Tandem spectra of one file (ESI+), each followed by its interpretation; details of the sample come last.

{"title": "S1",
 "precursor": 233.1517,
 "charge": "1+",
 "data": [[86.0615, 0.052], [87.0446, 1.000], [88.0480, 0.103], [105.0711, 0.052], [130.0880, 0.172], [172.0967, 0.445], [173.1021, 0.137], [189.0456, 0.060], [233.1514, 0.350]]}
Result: C13H22NaO2+; most likely C13H22O2 as [M+Na]+. No structure assigned. Another ion of the same compound would help confirm this. Retention time: 194 s.
Annotated peaks: 87.0446 C4H7O2+; 105.0711 C8H9+; 233.1514 C13H22NaO2+ (precursor)

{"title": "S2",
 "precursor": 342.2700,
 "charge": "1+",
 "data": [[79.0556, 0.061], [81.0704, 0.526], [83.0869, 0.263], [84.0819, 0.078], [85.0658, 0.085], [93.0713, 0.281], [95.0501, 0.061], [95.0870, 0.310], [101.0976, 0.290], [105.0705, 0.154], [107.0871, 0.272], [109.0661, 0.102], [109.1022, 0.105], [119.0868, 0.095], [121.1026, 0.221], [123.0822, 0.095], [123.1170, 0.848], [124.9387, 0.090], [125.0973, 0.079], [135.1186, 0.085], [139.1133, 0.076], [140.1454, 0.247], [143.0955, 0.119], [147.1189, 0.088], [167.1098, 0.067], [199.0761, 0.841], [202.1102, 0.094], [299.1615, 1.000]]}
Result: Small ions: 125.0973 C8H13O+, 123.1170 C9H15+, 109.1022 C8H13+, 105.0705 C8H9+, 95.0501 C6H7O+, 85.0658 C5H9O+, 84.0819 C5H10N+, 81.0704 C6H9+. Retention time: 198 s.

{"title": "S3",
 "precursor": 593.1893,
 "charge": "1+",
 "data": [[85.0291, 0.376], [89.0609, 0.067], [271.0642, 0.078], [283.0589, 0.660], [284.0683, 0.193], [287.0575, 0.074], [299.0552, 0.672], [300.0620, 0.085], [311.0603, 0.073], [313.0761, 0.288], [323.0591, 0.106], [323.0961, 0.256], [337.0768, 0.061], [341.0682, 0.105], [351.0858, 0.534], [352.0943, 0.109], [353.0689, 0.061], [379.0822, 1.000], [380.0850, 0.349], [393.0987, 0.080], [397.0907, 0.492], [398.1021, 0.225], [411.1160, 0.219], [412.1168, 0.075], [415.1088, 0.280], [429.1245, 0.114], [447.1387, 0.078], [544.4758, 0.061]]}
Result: C28H33O14+; most likely C28H32O14 as [M+H]+. No structure assigned. Retention time: 195 s.
Annotated peaks: 85.0291 C4H5O2+; 89.0609 C4H9O2+; 284.0683 C16H12O5+•; 287.0575 C15H11O6+; 299.0552 C16H11O6+; 311.0603 C10H15O11+; 313.0761 C10H17O11+; 337.0768 C12H17O11+; 341.0682 C18H13O7+; 351.0858 C20H15O6+; 352.0943 C20H16O6+•; 398.1021 C21H18O8+•; 411.1160 C15H23O13+; 415.1088 C14H23O14+; 429.1245 C15H25O14+

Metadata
Source: Zea mays
MS platform: Q-Exactive
Study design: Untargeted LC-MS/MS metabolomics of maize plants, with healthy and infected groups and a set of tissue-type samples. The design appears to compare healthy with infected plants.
Health: infected
Method: Q-Exactive LC-MS/MS
Title: 3D-Maize I
